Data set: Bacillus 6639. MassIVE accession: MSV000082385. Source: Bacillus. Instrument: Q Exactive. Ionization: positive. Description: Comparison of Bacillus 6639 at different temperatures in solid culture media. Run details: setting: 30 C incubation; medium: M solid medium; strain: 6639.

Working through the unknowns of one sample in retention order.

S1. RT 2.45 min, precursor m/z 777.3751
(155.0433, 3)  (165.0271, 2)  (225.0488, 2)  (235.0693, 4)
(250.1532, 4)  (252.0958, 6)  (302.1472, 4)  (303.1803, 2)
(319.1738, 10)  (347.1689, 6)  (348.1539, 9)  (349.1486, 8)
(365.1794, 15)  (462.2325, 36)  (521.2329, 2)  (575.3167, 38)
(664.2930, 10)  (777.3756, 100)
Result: C33H54N8NaO12+; most likely C33H54N8O12 as [M+Na]+. No structure assigned.
Assigned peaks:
- m/z 250.1532 C11H21N3NaO2+
- m/z 252.0958 C9H15N3NaO4+
- m/z 777.3756 C33H54N8NaO12+ (precursor)

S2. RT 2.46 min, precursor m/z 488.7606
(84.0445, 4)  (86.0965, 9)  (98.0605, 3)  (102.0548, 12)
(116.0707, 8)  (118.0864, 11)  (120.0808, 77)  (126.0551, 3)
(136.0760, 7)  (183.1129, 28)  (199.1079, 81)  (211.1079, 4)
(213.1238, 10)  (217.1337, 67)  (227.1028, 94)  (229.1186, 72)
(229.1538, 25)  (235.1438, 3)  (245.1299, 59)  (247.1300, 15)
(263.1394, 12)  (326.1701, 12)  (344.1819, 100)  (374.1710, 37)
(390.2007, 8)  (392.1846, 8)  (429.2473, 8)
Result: Fragments with one fitting formula: 136.0760 C8H10NO+, 120.0808 C8H10N+, 118.0864 C5H12NO2+, 116.0707 C5H10NO2+, 102.0548 C4H8NO2+, 86.0965 C5H12N+.

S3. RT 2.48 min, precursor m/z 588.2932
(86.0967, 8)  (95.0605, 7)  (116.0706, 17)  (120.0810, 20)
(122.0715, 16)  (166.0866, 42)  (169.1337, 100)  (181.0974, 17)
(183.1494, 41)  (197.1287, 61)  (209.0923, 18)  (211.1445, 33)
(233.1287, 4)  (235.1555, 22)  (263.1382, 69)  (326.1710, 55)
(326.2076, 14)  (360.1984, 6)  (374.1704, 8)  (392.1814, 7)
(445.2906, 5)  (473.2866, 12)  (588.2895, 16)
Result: Fragments with one fitting formula: 169.1337 C9H17N2O+, 166.0866 C9H12NO2+, 122.0715 C6H8N3+, 120.0810 C8H10N+, 116.0706 C5H10NO2+, 95.0605 C5H7N2+, 86.0967 C5H12N+.

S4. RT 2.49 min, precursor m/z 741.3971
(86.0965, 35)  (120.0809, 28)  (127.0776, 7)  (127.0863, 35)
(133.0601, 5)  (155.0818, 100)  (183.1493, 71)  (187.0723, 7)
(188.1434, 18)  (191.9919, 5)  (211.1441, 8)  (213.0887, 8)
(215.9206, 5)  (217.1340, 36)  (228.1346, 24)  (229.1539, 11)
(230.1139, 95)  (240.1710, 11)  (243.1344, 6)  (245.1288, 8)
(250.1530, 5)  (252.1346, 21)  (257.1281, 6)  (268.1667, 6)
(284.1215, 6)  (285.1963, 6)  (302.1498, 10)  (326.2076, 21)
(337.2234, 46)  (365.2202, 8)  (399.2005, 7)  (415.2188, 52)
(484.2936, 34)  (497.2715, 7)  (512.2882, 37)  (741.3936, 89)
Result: Ion formula probably C36H53N8O9+.
Chance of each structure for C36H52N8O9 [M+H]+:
- CCC(C)C(NC(=O)C1CCCN1C(=O)CNC(=O)C1CCCN1C(=O)C(N)Cc1ccccc1)C(=O)N1CCCC1C(=O)NC(CC(N)=O)C(=O)O: 0.30
- none of these: 0.70
Assigned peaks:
- m/z 86.0965 C5H12N+
- m/z 120.0809 C8H10N+
- m/z 127.0863 C6H11N2O+
- m/z 133.0601 C4H9N2O3+
- m/z 155.0818 C7H11N2O2+
- m/z 183.1493 C10H19N2O+
- m/z 188.1434 C13H18N+
- m/z 211.1441 C11H19N2O2+
- m/z 213.0887 C10H9N6+
- m/z 217.1340 C13H17N2O+
- m/z 228.1346 C10H18N3O3+
- m/z 230.1139 C9H16N3O4+
- m/z 240.1710 C12H22N3O2+
- m/z 245.1288 C14H17N2O2+
- m/z 252.1346 C12H18N3O3+
- m/z 257.1281 C15H17N2O2+
- m/z 268.1667 C13H22N3O3+
- m/z 285.1963 C18H25N2O+
- m/z 302.1498 C16H20N3O3+
- m/z 365.2202 C19H25N8+
- m/z 497.2715 C22H37N6O7+
- m/z 512.2882 C27H38N5O5+
- m/z 741.3936 C36H53N8O9+ (precursor)

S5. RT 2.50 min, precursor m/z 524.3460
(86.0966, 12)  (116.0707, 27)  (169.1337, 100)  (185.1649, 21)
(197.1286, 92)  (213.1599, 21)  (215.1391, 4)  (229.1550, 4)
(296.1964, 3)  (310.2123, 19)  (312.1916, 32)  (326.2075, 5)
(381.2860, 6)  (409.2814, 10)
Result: [M+H]+ of C26H45N5O6; a weak lead is CC(C)CC(NC(=O)C(N)C(C)C)C(=O)N1CCCC1C(=O)NC(C(=O)N1CCCC1C(=O)O)C(C)C or something close to it. Likely class: Polypeptides.
Chance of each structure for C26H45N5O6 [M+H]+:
- CC(C)CC(NC(=O)C(N)C(C)C)C(=O)N1CCCC1C(=O)NC(C(=O)N1CCCC1C(=O)O)C(C)C: 0.59
- CCC(C)C(NC(=O)C(N)C(C)C)C(=O)N1CCCC1C(=O)NC(C(=O)N1CCCC1C(=O)O)C(C)C (in silico): 0.03
- none of these: 0.38
Assigned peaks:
- m/z 86.0966 C5H12N+
- m/z 116.0707 C5H10NO2+
- m/z 169.1337 C9H17N2O+
- m/z 185.1649 C10H21N2O+
- m/z 197.1286 C10H17N2O2+
- m/z 213.1599 C11H21N2O2+
- m/z 310.2123 C16H28N3O3+
- m/z 312.1916 C15H26N3O4+
- m/z 326.2075 C16H28N3O4+
- m/z 381.2860 C20H37N4O3+
- m/z 409.2814 C21H37N4O4+

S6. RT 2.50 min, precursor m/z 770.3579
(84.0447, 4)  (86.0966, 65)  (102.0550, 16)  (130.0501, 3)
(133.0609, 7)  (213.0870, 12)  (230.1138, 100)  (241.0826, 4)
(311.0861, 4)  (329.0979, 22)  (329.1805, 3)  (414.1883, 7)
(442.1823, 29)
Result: C33H52N7O14+; most likely C33H51N7O14 as [M+H]+. No structure assigned. Likely class: Carboxylic acids and derivatives.
Assigned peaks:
- m/z 84.0447 C4H6NO+
- m/z 86.0966 C5H12N+
- m/z 102.0550 C4H8NO2+
- m/z 133.0609 C4H9N2O3+
- m/z 213.0870 C9H13N2O4+
- m/z 230.1138 C9H16N3O4+
- m/z 329.0979 C13H17N2O8+

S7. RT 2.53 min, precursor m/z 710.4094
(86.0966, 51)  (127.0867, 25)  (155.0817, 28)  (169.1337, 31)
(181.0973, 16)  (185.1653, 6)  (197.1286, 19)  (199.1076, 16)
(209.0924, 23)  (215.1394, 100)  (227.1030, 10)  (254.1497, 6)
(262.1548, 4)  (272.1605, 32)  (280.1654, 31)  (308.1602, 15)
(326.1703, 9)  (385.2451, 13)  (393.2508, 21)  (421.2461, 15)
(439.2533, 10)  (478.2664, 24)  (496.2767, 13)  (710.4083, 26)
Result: [M+H]+ of C33H55N7O10; a weak lead is CC(C)CC(NC(=O)C(NC(=O)C1CCCN1C(=O)C(N)CCC(=O)O)C(C)C)C(=O)NCC(=O)N1CCCC1C(=O)NC(C(=O)O)C(C)C or something close to it.
Chance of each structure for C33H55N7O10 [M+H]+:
- CC(C)CC(NC(=O)C(NC(=O)C1CCCN1C(=O)C(N)CCC(=O)O)C(C)C)C(=O)NCC(=O)N1CCCC1C(=O)NC(C(=O)O)C(C)C: 0.60
- none of these: 0.40
Assigned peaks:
- m/z 86.0966 C5H12N+
- m/z 127.0867 C6H11N2O+
- m/z 155.0817 C7H11N2O2+
- m/z 169.1337 C9H17N2O+
- m/z 181.0973 C9H13N2O2+
- m/z 185.1653 C10H21N2O+
- m/z 197.1286 C10H17N2O2+
- m/z 199.1076 C9H15N2O3+
- m/z 209.0924 C10H13N2O3+
- m/z 215.1394 C10H19N2O3+
- m/z 227.1030 C10H15N2O4+
- m/z 254.1497 C12H20N3O3+
- m/z 262.1548 C14H20N3O2+
- m/z 272.1605 C12H22N3O4+
- m/z 280.1654 C14H22N3O3+
- m/z 308.1602 C15H22N3O4+
- m/z 326.1703 C15H24N3O5+
- m/z 393.2508 C20H33N4O4+
- m/z 496.2767 C23H38N5O7+
- m/z 710.4083 C33H56N7O10+ (precursor)

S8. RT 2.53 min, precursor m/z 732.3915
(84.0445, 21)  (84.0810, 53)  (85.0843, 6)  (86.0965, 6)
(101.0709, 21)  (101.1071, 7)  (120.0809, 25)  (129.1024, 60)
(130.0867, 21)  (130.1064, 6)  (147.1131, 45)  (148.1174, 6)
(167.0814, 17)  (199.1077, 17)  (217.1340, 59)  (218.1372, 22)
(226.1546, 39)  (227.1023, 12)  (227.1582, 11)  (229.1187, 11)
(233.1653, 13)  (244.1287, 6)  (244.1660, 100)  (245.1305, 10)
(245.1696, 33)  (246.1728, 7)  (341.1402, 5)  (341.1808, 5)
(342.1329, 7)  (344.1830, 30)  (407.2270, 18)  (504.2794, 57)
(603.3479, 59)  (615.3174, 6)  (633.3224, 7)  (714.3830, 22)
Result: [M+Na]+ of C33H55N7O10; a weak lead is CC(C)CC(NC(=O)C(NC(=O)C1CCCN1C(=O)C(N)CCC(=O)O)C(C)C)C(=O)NCC(=O)N1CCCC1C(=O)NC(C(=O)O)C(C)C or something close to it. Another ion of the same compound would help confirm this.
Assigned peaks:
- m/z 84.0445 C4H6NO+
- m/z 84.0810 C5H10N+
- m/z 86.0965 C5H12N+
- m/z 101.0709 C4H9N2O+
- m/z 101.1071 C5H13N2+
- m/z 120.0809 C8H10N+
- m/z 129.1024 C6H13N2O+
- m/z 130.0867 C6H12NO2+
- m/z 147.1131 C6H15N2O2+
- m/z 167.0814 C8H11N2O2+
- m/z 199.1077 C9H15N2O3+
- m/z 217.1340 C13H17N2O+
- m/z 226.1546 C11H20N3O2+
- m/z 229.1187 C10H17N2O4+
- m/z 233.1653 C14H21N2O+
- m/z 244.1660 C11H22N3O3+
- m/z 603.3479 C28H48N6NaO7+
- m/z 714.3830 C33H53N7NaO9+

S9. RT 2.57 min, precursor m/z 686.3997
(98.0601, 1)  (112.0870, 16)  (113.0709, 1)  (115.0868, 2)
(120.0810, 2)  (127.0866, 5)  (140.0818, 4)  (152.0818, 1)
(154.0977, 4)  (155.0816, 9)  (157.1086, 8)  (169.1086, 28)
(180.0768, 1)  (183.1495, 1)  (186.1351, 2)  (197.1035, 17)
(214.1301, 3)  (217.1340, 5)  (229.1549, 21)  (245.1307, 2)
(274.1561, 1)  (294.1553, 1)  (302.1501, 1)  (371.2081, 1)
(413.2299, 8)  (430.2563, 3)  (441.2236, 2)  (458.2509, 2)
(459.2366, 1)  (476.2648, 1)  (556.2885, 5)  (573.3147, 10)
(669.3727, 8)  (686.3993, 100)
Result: [M+H]+ of C33H51N9O7; a weak lead is CCC(C)C(NC(=O)C1CCCN1C(=O)C(Cc1ccccc1)NC(=O)C1CCCN1C(=O)CNC(=O)C(N)CCCNC(=N)N)C(=O)O or something close to it. Likely class: Polypeptides.
Chance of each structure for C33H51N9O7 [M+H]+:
- CCC(C)C(NC(=O)C1CCCN1C(=O)C(Cc1ccccc1)NC(=O)C1CCCN1C(=O)CNC(=O)C(N)CCCNC(=N)N)C(=O)O: 0.69
- none of these: 0.31
Assigned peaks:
- m/z 98.0601 C5H8NO+
- m/z 112.0870 C5H10N3+
- m/z 115.0868 C5H11N2O+
- m/z 120.0810 C8H10N+
- m/z 127.0866 C6H11N2O+
- m/z 140.0818 C6H10N3O+
- m/z 152.0818 C7H10N3O+
- m/z 154.0977 C7H12N3O+
- m/z 155.0816 C7H11N2O2+
- m/z 157.1086 C6H13N4O+
- m/z 169.1086 C7H13N4O+
- m/z 183.1495 C10H19N2O+
- m/z 186.1351 C7H16N5O+
- m/z 197.1035 C8H13N4O2+
- m/z 214.1301 C8H16N5O2+
- m/z 217.1340 C13H17N2O+
- m/z 229.1549 C11H21N2O3+
- m/z 302.1501 C16H20N3O3+
- m/z 441.2236 C22H29N6O4+
- m/z 458.2509 C22H32N7O4+
- m/z 556.2885 C27H38N7O6+
- m/z 573.3147 C27H41N8O6+
- m/z 669.3727 C33H49N8O7+
- m/z 686.3993 C33H52N9O7+ (precursor)

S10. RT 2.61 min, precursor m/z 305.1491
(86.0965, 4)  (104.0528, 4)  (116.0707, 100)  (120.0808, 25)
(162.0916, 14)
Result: [M+H]+ of C16H20N2O4; probably CC(=O)NC(Cc1ccccc1)C(=O)N1CCCC1C(=O)O or a near isomer. Likely class: Carboxylic acids and derivatives.
Chance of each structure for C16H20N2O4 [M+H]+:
- CC(=O)NC(Cc1ccccc1)C(=O)N1CCCC1C(=O)O: 0.74
- none of these: 0.26
Assigned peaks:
- m/z 86.0965 C5H12N+
- m/z 116.0707 C5H10NO2+
- m/z 120.0808 C8H10N+
- m/z 162.0916 C10H12NO+

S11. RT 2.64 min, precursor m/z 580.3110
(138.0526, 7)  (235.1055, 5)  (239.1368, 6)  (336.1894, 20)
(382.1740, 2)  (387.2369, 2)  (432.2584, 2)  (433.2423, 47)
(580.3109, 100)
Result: [M+Na]+ of C29H43N5O6; probably CC(C)C(N)C(=O)NC(C(=O)N1CCCC1C(=O)N1CCCC1C(=O)NC(Cc1ccccc1)C(=O)O)C(C)C or a near isomer.
Chance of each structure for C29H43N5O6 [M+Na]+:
- CC(C)C(N)C(=O)NC(C(=O)N1CCCC1C(=O)N1CCCC1C(=O)NC(Cc1ccccc1)C(=O)O)C(C)C: 0.78
- none of these: 0.22
Assigned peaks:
- m/z 138.0526 C5H9NNaO2+
- m/z 235.1055 C10H16N2NaO3+
- m/z 239.1368 C10H20N2NaO3+
- m/z 387.2369 C19H32N4NaO3+
- m/z 433.2423 C20H34N4NaO5+
- m/z 580.3109 C29H43N5NaO6+ (precursor)

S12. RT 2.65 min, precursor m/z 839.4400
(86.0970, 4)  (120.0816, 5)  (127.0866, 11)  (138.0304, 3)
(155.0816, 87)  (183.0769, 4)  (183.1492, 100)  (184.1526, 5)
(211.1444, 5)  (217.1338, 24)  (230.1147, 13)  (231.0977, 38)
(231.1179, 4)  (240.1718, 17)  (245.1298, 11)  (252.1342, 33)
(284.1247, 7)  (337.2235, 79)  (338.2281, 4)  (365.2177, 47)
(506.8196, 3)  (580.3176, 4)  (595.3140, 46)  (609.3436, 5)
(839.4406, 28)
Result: Fragments with one fitting formula: 155.0816 C7H11N2O2+, 127.0866 C6H11N2O+.

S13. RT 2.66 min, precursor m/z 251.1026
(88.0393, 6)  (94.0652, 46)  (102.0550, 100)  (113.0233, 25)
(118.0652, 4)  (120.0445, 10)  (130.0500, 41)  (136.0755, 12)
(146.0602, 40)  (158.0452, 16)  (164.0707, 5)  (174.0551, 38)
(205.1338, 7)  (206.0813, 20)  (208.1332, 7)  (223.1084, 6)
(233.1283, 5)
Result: [M+H]+ of C12H14N2O4; a weak lead is methyl 4-(2-aminophenyl)-2-formamido-4-oxobutanoate, COC(=O)C(CC(=O)c1ccccc1N)NC=O or something close to it.
Chance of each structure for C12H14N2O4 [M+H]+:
- methyl 4-(2-aminophenyl)-2-formamido-4-oxobutanoate, COC(=O)C(CC(=O)c1ccccc1N)NC=O: 0.34
- none of these: 0.66
Assigned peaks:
- m/z 88.0393 C3H6NO2+
- m/z 94.0652 C6H8N+
- m/z 102.0550 C4H8NO2+
- m/z 113.0233 C5H5O3+
- m/z 120.0445 C7H6NO+
- m/z 130.0500 C5H8NO3+
- m/z 136.0755 C8H10NO+
- m/z 146.0602 C9H8NO+
- m/z 158.0452 C6H8NO4+
- m/z 164.0707 C9H10NO2+
- m/z 174.0551 C10H8NO2+
- m/z 206.0813 C11H12NO3+
- m/z 223.1084 C11H15N2O3+

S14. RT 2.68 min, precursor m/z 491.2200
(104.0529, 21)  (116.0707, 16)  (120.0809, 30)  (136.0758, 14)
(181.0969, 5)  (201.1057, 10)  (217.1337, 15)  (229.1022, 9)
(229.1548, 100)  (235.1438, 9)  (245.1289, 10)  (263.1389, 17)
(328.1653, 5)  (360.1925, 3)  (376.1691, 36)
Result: Fragments with one fitting formula: 136.0758 C8H10NO+, 120.0809 C8H10N+, 116.0707 C5H10NO2+. Candidate ion formulas, none certain: C25H35N2O6S+ (score 0.12, explains 100%).

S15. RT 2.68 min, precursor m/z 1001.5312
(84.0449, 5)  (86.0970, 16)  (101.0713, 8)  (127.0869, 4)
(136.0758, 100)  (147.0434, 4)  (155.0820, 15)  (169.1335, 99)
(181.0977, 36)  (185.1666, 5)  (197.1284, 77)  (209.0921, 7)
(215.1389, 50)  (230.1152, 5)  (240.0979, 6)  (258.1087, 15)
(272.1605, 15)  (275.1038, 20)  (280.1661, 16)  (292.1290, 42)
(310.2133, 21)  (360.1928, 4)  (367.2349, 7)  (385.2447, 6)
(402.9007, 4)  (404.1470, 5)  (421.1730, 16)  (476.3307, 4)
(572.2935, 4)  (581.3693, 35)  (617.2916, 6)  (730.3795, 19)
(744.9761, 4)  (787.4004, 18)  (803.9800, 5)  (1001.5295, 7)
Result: [M+H]+ of C47H72N10O14; probably CC(C)CC(NC(=O)C(NC(=O)C1CCCN1C(=O)C(CCC(=O)O)NC(=O)C(CCC(N)=O)NC(=O)C(N)Cc1ccc(O)cc1)C(C)C)C(=O)NCC(=O)N1CCCC1C(=O)NC(C(=O)O)C(C)C or a near isomer.
Chance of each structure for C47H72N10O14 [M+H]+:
- CC(C)CC(NC(=O)C(NC(=O)C1CCCN1C(=O)C(CCC(=O)O)NC(=O)C(CCC(N)=O)NC(=O)C(N)Cc1ccc(O)cc1)C(C)C)C(=O)NCC(=O)N1CCCC1C(=O)NC(C(=O)O)C(C)C: 0.70
- none of these: 0.30
Assigned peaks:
- m/z 84.0449 C4H6NO+
- m/z 86.0970 C5H12N+
- m/z 101.0713 C4H9N2O+
- m/z 127.0869 C6H11N2O+
- m/z 136.0758 C8H10NO+
- m/z 147.0434 C9H7O2+
- m/z 155.0820 C7H11N2O2+
- m/z 169.1335 C9H17N2O+
- m/z 181.0977 C9H13N2O2+
- m/z 197.1284 C10H17N2O2+
- m/z 209.0921 C10H13N2O3+
- m/z 215.1389 C10H19N2O3+
- m/z 230.1152 C10H12N7+
- m/z 240.0979 C10H14N3O4+
- m/z 258.1087 C10H16N3O5+
- m/z 272.1605 C12H22N3O4+
- m/z 280.1661 C14H22N3O3+
- m/z 292.1290 C14H18N3O4+
- m/z 310.2133 C16H28N3O3+
- m/z 1001.5295 C47H73N10O14+ (precursor)

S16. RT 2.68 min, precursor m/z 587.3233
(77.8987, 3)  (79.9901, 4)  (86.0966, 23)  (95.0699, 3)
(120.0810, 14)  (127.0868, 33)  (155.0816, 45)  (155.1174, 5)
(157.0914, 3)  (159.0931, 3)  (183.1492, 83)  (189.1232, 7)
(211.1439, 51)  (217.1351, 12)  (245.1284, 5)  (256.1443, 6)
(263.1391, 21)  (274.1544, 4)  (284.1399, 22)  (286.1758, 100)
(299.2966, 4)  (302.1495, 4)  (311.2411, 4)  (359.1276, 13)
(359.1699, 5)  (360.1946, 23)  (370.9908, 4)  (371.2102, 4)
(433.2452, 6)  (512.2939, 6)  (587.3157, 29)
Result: Fragments with one fitting formula: 155.0816 C7H11N2O2+, 127.0868 C6H11N2O+, 120.0810 C8H10N+, 86.0966 C5H12N+. Candidate ion formulas, none certain: C34H43N4O5+ (score 0.14, explains 93%).
